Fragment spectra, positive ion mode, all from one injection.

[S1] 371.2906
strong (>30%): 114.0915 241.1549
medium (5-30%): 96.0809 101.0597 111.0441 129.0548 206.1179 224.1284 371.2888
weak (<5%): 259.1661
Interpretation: Tentatively 6-[6-(octanoylamino)hexanoylamino]hexanoic acid, CCCCCCCC(=O)NCCCCCC(=O)NCCCCCC(=O)O or a related isomer (C20H38N2O4, [M+H]+). Confidence 0.51. It comes off at 564 s.
Assigned peaks: 96.0809: C6H10N+; 101.0597: C5H9O2+; 111.0441: C6H7O2+; 114.0915: C6H12NO+; 129.0548: C6H9O3+; 241.1549: C12H21N2O3+; 259.1661: C12H23N2O4+; 371.2888: precursor

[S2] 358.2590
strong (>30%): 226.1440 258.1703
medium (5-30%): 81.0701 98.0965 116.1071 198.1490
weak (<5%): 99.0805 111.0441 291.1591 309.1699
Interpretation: Tentative composition C19H36NO5+. Confidence 0.71. It comes off at 510 s.
Assigned peaks: 81.0701: C6H9+; 98.0965: C6H12N+; 99.0805: C6H11O+; 116.1071: C6H14NO+; 198.1490: C11H20NO2+; 226.1440: C12H20NO3+; 258.1703: C13H24NO4+

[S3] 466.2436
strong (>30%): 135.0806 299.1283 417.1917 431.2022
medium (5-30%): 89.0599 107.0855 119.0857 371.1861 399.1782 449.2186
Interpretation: Likely formula C24H32O8 ([M+NH4]+, ion C24H36NO8+). Confidence 0.95. It comes off at 523 s.
Assigned peaks: 89.0599: C4H9O2+; 107.0855: C8H11+; 119.0857: C9H11+; 135.0806: C9H11O+; 371.1861: C22H27O5+ loss of C2H9NO3; 417.1917: C23H29O7+ loss of CH7NO; 449.2186: C24H33O8+ loss of NH3

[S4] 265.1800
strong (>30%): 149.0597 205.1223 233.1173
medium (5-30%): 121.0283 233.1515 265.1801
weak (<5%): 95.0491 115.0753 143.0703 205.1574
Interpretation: Composition C16H25O3+; not identified further. This scan alone may not settle the call. Confidence 0.92. It comes off at 584 s.
Assigned peaks: 95.0491: C6H7O+; 121.0283: C7H5O2+; 149.0597: C9H9O2+; 205.1223: C13H17O2+ loss of C3H8O; 265.1801: precursor

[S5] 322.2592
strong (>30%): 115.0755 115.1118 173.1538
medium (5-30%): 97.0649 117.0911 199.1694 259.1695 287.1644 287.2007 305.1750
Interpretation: Likely formula C16H32O5 ([M+NH4]+, ion C16H36NO5+). Confidence 0.90. It comes off at 575 s.
Assigned peaks: 97.0649: C6H9O+; 115.0755: C6H11O2+; 115.1118: C7H15O+; 117.0911: C6H13O2+; 173.1538: C10H21O2+

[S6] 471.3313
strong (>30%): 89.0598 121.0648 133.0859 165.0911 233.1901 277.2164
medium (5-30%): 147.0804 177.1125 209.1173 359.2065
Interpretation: [M+H]+ of C26H46O7, probably CC(C)(C)CC(C)(C)c1ccc(OCCOCCOCCOCCOCCOCCO)cc1. Class: Benzene and substituted derivatives. Confidence 0.71. It comes off at 629 s.
Structure candidates for C26H46O7 [M+H]+, most likely first: CC(C)(C)CC(C)(C)c1ccc(OCCOCCOCCOCCOCCOCCO)cc1: 0.71; other: 0.29
Assigned peaks: 121.0648: C8H9O+; 147.0804: C10H11O+; 165.0911: C10H13O2+; 209.1173: C12H17O3+; 233.1901: C16H25O+ (*CCOc1ccc(C(C)(C)CC(C)(C)C)cc1); 277.2164: C18H29O2+ (*CCOCCOc1ccc(C(C)(C)CC(C)(C)C)cc1); 359.2065: C18H31O7+ (*c1ccc(OCCOCCOCCOCCOCCOCCO)cc1)

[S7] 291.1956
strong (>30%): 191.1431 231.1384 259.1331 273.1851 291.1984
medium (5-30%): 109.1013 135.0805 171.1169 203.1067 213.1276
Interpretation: Mass differences fit H2O to 273.1851. Fragments with one fitting formula: 171.1169 C13H15+, 135.0805 C9H11O+, 109.1013 C8H13+. It comes off at 599 s.

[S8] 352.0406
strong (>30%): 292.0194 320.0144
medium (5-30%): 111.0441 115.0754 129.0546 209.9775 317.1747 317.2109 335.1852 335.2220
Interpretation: Formula candidates: C16H15ClNO4S+, score 0.18. Mass differences fit CH4O to 320.0144, C2H4O2 to 292.0194. Fragments with one fitting formula: 129.0546 C6H9O3+, 115.0754 C6H11O2+, 111.0441 C6H7O2+. It comes off at 560 s.

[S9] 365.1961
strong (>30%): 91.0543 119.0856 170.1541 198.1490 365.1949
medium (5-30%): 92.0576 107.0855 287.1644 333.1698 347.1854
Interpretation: Likely formula C20H28O6 ([M+H]+, ion C20H29O6+). Confidence 0.87. It comes off at 539 s.
Assigned peaks: 91.0543: C7H7+; 107.0855: C8H11+; 119.0856: C9H11+; 287.1644: C18H23O3+ loss of C2H6O3; 333.1698: C19H25O5+ loss of CH4O; 347.1854: C20H27O5+ loss of H2O; 365.1949: precursor

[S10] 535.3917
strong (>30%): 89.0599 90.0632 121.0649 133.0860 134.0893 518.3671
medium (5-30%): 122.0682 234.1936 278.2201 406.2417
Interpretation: Fragments with one fitting formula: 133.0860 C6H13O3+, 121.0649 C8H9O+, 89.0599 C4H9O2+. It comes off at 630 s.

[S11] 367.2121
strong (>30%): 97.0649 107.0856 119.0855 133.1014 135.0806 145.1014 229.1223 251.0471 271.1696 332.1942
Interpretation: Likely formula C20H30O6 ([M+H]+, ion C20H31O6+). Confidence 0.79. It comes off at 538 s.
Assigned peaks: 97.0649: C6H9O+; 107.0856: C8H11+; 119.0855: C9H11+; 133.1014: C10H13+; 135.0806: C9H11O+; 145.1014: C11H13+; 271.1696: C18H23O2+ loss of C2H8O4

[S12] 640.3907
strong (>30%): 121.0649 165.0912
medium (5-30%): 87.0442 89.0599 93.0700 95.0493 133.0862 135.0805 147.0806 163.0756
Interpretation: [M+NH4]+ of C30H54O13, probably OCCOCCOCCOCCOCCOCCOCCOCCOCCOCCOCCOCCOc1ccccc1. Class: Phenol ethers. Confidence 0.72. It comes off at 500 s.
Structure candidates for C30H54O13 [M+NH4]+, most likely first: OCCOCCOCCOCCOCCOCCOCCOCCOCCOCCOCCOCCOc1ccccc1: 0.72; other: 0.28
Assigned peaks: 87.0442: C4H7O2+; 89.0599: C4H9O2+ (*CCOCCO); 93.0700: C7H9+; 95.0493: C6H7O+ (*Oc1ccccc1); 121.0649: C8H9O+ (*CCOc1ccccc1); 133.0862: C6H13O3+ (*CCOCCOCCO); 135.0805: C9H11O+; 147.0806: C10H11O+; 163.0756: C10H11O2+; 165.0912: C10H13O2+ (*CCOCCOc1ccccc1)

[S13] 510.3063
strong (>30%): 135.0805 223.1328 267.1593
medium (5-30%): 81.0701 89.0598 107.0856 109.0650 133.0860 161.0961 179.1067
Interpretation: Tentatively CC(C)(c1ccc(OCCOCCOCCO)cc1)c1ccc(OCCOCCOCCO)cc1 or a related isomer (C27H40O8, [M+NH4]+). Confidence 0.51. It comes off at 514 s.
Structure candidates for C27H40O8 [M+NH4]+, most likely first: CC(C)(c1ccc(OCCOCCOCCO)cc1)c1ccc(OCCOCCOCCO)cc1: 0.35; other: 0.65
Assigned peaks: 81.0701: C6H9+; 107.0856: C8H11+; 109.0650: C7H9O+; 135.0805: C9H11O+; 161.0961: C11H13O+; 179.1067: C11H15O2+; 223.1328: C13H19O3+; 267.1593: C15H23O4+

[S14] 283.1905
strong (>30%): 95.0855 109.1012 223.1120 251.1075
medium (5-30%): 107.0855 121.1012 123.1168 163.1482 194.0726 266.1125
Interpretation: Likely formula C16H26O4 ([M+H]+, ion C16H27O4+). Confidence 0.86. It comes off at 613 s.
Assigned peaks: 95.0855: C7H11+; 107.0855: C8H11+; 109.1012: C8H13+; 121.1012: C9H13+; 123.1168: C9H15+; 163.1482: C12H19+

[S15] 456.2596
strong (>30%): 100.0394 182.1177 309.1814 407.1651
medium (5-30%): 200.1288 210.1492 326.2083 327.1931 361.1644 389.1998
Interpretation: Composition C23H38NO8+; not identified further. This scan alone may not settle the call. Confidence 0.94. It comes off at 530 s.
Assigned peaks: 182.1177: C10H16NO2+; 200.1288: C10H18NO3+; 210.1492: C12H20NO2+; 326.2083: C18H30O5+•; 361.1644: C20H25O6+ loss of C3H13NO2

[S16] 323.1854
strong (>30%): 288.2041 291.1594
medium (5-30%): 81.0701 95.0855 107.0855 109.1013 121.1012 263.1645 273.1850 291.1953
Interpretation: Tentative composition C18H27O5+. Confidence 0.57. It comes off at 615 s.
Assigned peaks: 81.0701: C6H9+; 95.0855: C7H11+; 107.0855: C8H11+; 109.1013: C8H13+; 121.1012: C9H13+; 263.1645: C16H23O3+ loss of C2H4O2; 291.1594: C17H23O4+ loss of CH4O

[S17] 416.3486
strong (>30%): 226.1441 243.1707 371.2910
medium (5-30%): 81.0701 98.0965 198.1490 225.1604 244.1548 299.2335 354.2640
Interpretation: Formula candidates: C22H46N3O4+, score 0.58. Assuming C22H46N3O4+: main product ions: 371.2910 C20H39N2O4+, 299.2335 C16H31N2O3+, 244.1548 C12H22NO4+, 243.1707 C12H23N2O3+, 226.1441 C12H20NO3+, 225.1604 C12H21N2O2+, 198.1490 C11H20NO2+, 98.0965 C6H12N+, 81.0701 C6H9+. Mass differences fit C2H7N to 371.2910. It comes off at 528 s.

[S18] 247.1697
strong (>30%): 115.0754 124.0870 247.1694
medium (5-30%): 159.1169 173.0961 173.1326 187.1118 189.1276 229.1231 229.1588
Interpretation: Composition C16H23O2+; not identified further. Confidence 0.99. It comes off at 538 s.
Assigned peaks: 115.0754: C6H11O2+; 159.1169: C12H15+ loss of C4H8O2; 173.0961: C12H13O+ loss of C4H10O; 173.1326: C13H17+ loss of C3H6O2; 187.1118: C13H15O+ loss of C3H8O; 189.1276: C13H17O+ loss of C3H6O; 229.1588: C16H21O+ loss of H2O; 247.1694: precursor

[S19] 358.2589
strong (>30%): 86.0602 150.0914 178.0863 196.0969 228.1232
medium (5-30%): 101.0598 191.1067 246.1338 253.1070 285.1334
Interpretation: Tentative composition C19H36NO5+. Confidence 0.84. It comes off at 606 s.
Assigned peaks: 86.0602: C4H8NO+; 101.0598: C5H9O2+; 150.0914: C9H12NO+; 178.0863: C10H12NO2+; 191.1067: C12H15O2+; 196.0969: C10H14NO3+; 228.1232: C11H18NO4+; 246.1338: C11H20NO5+

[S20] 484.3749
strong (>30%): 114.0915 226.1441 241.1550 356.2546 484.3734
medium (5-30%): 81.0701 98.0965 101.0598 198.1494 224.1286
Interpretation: Formula candidates: C26H50N3O5+, score 0.45. Fragments with one fitting formula: 114.0915 C6H12NO+, 101.0598 C5H9O2+, 98.0965 C6H12N+, 81.0701 C6H9+. It comes off at 524 s.

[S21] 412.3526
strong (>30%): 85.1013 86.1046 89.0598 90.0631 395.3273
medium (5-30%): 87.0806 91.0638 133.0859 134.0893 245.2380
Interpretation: Mass differences fit NH3 to 395.3273. Fragments with one fitting formula: 133.0859 C6H13O3+, 89.0598 C4H9O2+, 87.0806 C5H11O+, 85.1013 C6H13+. It comes off at 640 s.

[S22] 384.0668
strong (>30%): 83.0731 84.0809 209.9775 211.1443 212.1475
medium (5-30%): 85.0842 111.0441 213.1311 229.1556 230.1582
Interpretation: Fragments with one fitting formula: 111.0441 C6H7O2+, 84.0809 C5H10N+. It comes off at 515 s.

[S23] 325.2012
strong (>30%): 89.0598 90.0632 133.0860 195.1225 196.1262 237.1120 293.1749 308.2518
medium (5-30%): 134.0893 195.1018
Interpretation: Likely formula C18H28O5 ([M+H]+, ion C18H29O5+). Confidence 0.87. It comes off at 578 s.
Assigned peaks: 195.1018: C11H15O3+; 195.1225: C8H19O5+; 237.1120: C13H17O4+ loss of C5H12O; 293.1749: C17H25O4+ loss of CH4O

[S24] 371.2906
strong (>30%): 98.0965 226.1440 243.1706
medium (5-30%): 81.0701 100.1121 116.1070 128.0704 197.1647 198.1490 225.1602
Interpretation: Tentative composition C20H39N2O4+. Confidence 0.82. It comes off at 514 s.
Assigned peaks: 81.0701: C6H9+; 98.0965: C6H12N+; 100.1121: C6H14N+; 116.1070: C6H14NO+; 128.0704: C6H10NO2+; 197.1647: C11H21N2O+; 198.1490: C11H20NO2+; 225.1602: C12H21N2O2+; 226.1440: C12H20NO3+; 243.1706: C12H23N2O3+

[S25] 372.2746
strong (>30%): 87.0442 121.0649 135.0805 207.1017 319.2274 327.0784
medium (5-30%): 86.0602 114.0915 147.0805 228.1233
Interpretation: Tentative composition C20H38NO5+. Confidence 0.84. It comes off at 618 s.
Assigned peaks: 87.0442: C4H7O2+; 121.0649: C8H9O+; 135.0805: C9H11O+; 147.0805: C10H11O+; 228.1233: C11H18NO4+; 319.2274: C20H31O3+ loss of 2 H2O + NH3

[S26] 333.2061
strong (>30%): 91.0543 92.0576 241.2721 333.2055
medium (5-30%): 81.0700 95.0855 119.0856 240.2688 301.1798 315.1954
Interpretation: Likely formula C20H28O4 ([M+H]+, ion C20H29O4+). Confidence 0.83. It comes off at 608 s.
Assigned peaks: 81.0700: C6H9+; 91.0543: C7H7+; 95.0855: C7H11+; 119.0856: C9H11+; 301.1798: C19H25O3+ loss of CH4O; 315.1954: C20H27O3+ loss of H2O; 333.2055: precursor

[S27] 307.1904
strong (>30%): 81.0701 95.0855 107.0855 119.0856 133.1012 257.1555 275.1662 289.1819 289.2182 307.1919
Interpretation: Composition C18H27O4+; not identified further. Confidence 0.99. It comes off at 599 s.
Assigned peaks: 81.0701: C6H9+; 95.0855: C7H11+; 107.0855: C8H11+; 119.0856: C9H11+; 133.1012: C10H13+; 307.1919: precursor

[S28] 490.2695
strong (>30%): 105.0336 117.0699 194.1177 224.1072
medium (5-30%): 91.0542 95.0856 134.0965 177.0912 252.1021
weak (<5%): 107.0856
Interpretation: Likely formula C29H32N2O4 ([M+NH4]+, ion C29H36N3O4+). Confidence 0.77. It comes off at 581 s.
Structure candidates for C29H32N2O4 [M+NH4]+, most likely first: CC(=O)OCC(Cc1ccccc1)NC(=O)C(CCCc1ccccc1)NC(=O)c1ccccc1 (in silico): 0.13; other: 0.87
Assigned peaks: 91.0542: C7H7+; 95.0856: C7H11+; 105.0336: C7H5O+; 107.0856: C8H11+; 117.0699: C9H9+; 134.0965: C9H12N+; 177.0912: C11H13O2+; 194.1177: C11H16NO2+; 224.1072: C15H14NO+; 252.1021: C16H14NO2+

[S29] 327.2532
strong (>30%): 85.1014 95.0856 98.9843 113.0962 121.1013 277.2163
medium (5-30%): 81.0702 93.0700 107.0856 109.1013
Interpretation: Likely formula C19H34O4 ([M+H]+, ion C19H35O4+). Confidence 0.86. It comes off at 585 s.
Assigned peaks: 81.0702: C6H9+; 85.1014: C6H13+; 93.0700: C7H9+; 95.0856: C7H11+; 107.0856: C8H11+; 109.1013: C8H13+; 113.0962: C7H13O+; 121.1013: C9H13+; 277.2163: C18H29O2+ loss of CH6O2

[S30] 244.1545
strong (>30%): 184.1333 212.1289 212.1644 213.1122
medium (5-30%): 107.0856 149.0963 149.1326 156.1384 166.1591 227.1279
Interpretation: Composition C12H22NO4+; not identified further. Confidence 0.98. It comes off at 505 s.
Assigned peaks: 107.0856: C8H11+; 149.0963: C10H13O+ loss of C2H9NO3; 149.1326: C11H17+ loss of CH5NO4; 156.1384: C9H18NO+ loss of C3H4O3; 166.1591: C11H20N+ loss of CH2O4; 184.1333: C10H18NO2+ loss of C2H4O2; 212.1289: C11H18NO3+ loss of CH4O; 213.1122: C11H17O4+ loss of CH5N; 227.1279: C12H19O4+ loss of NH3

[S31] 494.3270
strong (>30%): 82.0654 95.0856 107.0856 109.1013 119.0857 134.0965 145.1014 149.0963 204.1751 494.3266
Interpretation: Formula candidates: C31H44NO4+, score 0.89. Assuming C31H44NO4+: fragment formulas: 204.1751 C14H22N+, 149.0963 C10H13O+, 145.1014 C11H13+, 134.0965 C9H12N+, 119.0857 C9H11+, 109.1013 C8H13+, 107.0856 C8H11+, 95.0856 C7H11+, 82.0654 C5H8N+. It comes off at 596 s.

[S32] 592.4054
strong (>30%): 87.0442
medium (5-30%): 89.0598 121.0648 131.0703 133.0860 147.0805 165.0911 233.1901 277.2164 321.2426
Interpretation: Likely formula C30H54O10 ([M+NH4]+, ion C30H58NO10+). Confidence 0.87. It comes off at 616 s.
Assigned peaks: 87.0442: C4H7O2+; 89.0598: C4H9O2+; 121.0648: C8H9O+; 131.0703: C6H11O3+; 133.0860: C6H13O3+; 147.0805: C10H11O+; 165.0911: C10H13O2+; 233.1901: C16H25O+; 277.2164: C18H29O2+; 321.2426: C20H33O3+

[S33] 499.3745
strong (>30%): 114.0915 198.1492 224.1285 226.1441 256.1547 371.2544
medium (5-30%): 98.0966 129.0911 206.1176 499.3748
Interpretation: Likely formula C27H50N2O6 ([M+H]+, ion C27H51N2O6+). Confidence 0.84. It comes off at 597 s.
Assigned peaks: 98.0966: C6H12N+; 114.0915: C6H12NO+; 129.0911: C7H13O2+; 198.1492: C11H20NO2+; 206.1176: C12H16NO2+; 224.1285: C12H18NO3+; 226.1441: C12H20NO3+; 256.1547: C13H22NO4+; 371.2544: C19H35N2O5+; 499.3748: precursor

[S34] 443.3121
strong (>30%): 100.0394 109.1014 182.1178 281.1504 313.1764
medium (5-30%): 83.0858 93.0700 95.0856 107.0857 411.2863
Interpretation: Formula candidates: C23H43N2O6+, score 0.70. Assuming C23H43N2O6+: fragments: 411.2863 C22H39N2O5+, 313.1764 C15H25N2O5+, 182.1178 C10H16NO2+, 109.1014 C8H13+, 107.0857 C8H11+, 100.0394 C4H6NO2+, 95.0856 C7H11+, 93.0700 C7H9+, 83.0858 C6H11+. Mass differences fit CH4O to 411.2863. It comes off at 586 s.

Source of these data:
Source given for the study: environmental samples
Acquired on: Q Exactive
Study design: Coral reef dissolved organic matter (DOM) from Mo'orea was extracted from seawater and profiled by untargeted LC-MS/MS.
Method: Q Exactive LC-MS/MS, PPL extract
Setting: coral reef, Mo'orea
Material: seawater DOM (PPL extract)
Project: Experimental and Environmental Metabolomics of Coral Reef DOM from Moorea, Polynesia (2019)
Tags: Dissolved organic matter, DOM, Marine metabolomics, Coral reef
